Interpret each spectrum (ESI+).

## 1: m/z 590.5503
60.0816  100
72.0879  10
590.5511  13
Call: By mass alone: 60.0816 C3H10N+. Formula candidates: C38H72NO3+ (score 0.58, explains 42%). Top candidate: [M+H]+ of C38H71NO3. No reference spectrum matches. Retention time: 26.2 min.

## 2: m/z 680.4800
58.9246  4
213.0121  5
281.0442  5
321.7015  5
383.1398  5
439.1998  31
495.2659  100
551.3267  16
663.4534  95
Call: Ion formula C42H67NO4P+; adduct and structure open. Another ion of the same compound would help confirm this. Retention time: 26.2 min.

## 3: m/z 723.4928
55.0551  3 "C4H7+"
57.0708  4 "C4H9+"
67.0550  6 "C5H7+"
69.0707  10 "C5H9+"
81.0705  11 "C6H9+"
83.0862  10 "C6H11+"
93.0704  3 "C7H9+"
95.0860  13 "C7H11+"
97.1016  7 "C7H13+"
109.1016  7 "C8H13+"
111.1174  3 "C8H15+"
120.9663  23
121.1012  7 "C9H13+"
135.1171  6 "C10H15+"
149.1330  3 "C11H17+"
184.0742  3
625.5203  3 "C39H70NaO4+"
723.4943  100 "precursor"
Call: Ion formula probably C39H73NaO8P+. Class: Glycerophospholipids. Retention time: 26.1 min.

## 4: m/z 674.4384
86.0972  10 "C5H12N+"
184.0734  100
674.4391  49 "precursor"
Call: Ion formula probably C35H65NO9P+. A better scan would help confirm this. Retention time: 26.1 min.

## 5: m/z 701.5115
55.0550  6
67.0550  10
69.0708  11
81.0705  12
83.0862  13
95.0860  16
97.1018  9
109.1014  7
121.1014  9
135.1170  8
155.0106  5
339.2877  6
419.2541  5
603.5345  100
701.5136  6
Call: Ion formula C39H74O8P+; adduct and structure open. Retention time: 26.2 min.

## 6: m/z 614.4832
55.9519  5
89.0604  57 "C4H9O2+"
133.0767  6
133.0867  26 "C6H13O3+"
172.9153  7
223.7931  7
516.8289  7
543.9819  9
579.5352  9
585.2299  8
614.4882  100 "precursor"
Call: Likely formula C31H64O10 ([M+NH4]+, ion C31H68NO10+). Retention time: 26.1 min.
Candidates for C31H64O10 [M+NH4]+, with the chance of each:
- 0.27 CCCCCCCCCCCCCOCCOCCOCCOCCOCCOCCOCCOCCOCCO
- 0.04 CCCCCCCOCCOCCOCCOCCOCCOCCOCCOCCOCCOCCCCCC
- 0.69 something else

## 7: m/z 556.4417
80.0981  4
89.0602  42 "C4H9O2+"
105.0183  4 "C3H5O4+"
112.1164  4
133.0861  25 "C6H13O3+"
157.9159  5
371.2292  8 "C16H35O9+"
415.9810  6
458.9071  6
539.4130  7
556.4420  100 "precursor"
Call: Tentatively Octaethylene glycol monododecyl ether, CCCCCCCCCCCCOCCOCCOCCOCCOCCOCCOCCOCCO or a related isomer (C28H58O9, [M+NH4]+). Class: Organooxygen compounds. Retention time: 26.2 min.
Candidates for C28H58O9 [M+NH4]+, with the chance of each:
- 0.40 Octaethylene glycol monododecyl ether, CCCCCCCCCCCCOCCOCCOCCOCCOCCOCCOCCOCCO
- 0.60 something else

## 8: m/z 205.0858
57.0708  7 "C4H9+"
58.0297  5
87.0446  74 "C4H7O2+"
107.8845  5
149.0236  100 "C8H5O3+"
157.8738  5
167.0989  5
168.8651  5
168.9018  6
170.0352  5
188.0696  6
Call: Likely Monobutyl phthalate, CCCCOC(=O)c1ccccc1C(=O)O or a close isomer (C12H14O4, [M+H-H2O]+). Retention time: 26.3 min.
Candidates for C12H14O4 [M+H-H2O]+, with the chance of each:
- 0.40 Monobutyl phthalate, CCCCOC(=O)c1ccccc1C(=O)O
- 0.60 something else

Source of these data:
Mass spectrometer: Q Exactive
Sample metadata: method: reverse phase LC, Q Exactive, positive mode; material: lipid standard mix; run type: standard
Title: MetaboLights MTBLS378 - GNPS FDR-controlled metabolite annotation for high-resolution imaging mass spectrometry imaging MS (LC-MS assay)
Keywords: GNPS Metabolomics MetaboLights
Accession: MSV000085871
